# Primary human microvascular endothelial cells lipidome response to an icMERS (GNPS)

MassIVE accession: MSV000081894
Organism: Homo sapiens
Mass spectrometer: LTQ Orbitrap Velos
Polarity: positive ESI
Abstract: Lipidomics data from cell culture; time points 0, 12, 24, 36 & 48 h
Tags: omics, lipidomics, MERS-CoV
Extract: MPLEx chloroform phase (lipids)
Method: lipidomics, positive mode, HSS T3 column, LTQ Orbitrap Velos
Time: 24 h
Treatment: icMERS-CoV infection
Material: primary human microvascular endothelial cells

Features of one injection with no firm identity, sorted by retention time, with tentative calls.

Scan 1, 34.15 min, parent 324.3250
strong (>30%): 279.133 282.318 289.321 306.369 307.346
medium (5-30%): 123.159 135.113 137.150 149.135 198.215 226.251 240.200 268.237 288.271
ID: Best ion formula, uncertain: C21H42NO+. This scan alone may not settle the call.

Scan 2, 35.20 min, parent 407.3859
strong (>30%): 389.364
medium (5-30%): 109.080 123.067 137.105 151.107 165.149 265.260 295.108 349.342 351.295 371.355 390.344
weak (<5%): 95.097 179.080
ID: Composition C27H51O2+; not identified further. This scan alone may not settle the call. Much of the strong signal is not assigned to this ion.

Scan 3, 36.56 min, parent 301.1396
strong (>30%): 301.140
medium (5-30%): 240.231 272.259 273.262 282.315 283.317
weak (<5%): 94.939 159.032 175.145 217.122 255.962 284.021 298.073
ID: Best ion formula, uncertain: C16H22NaO4+.
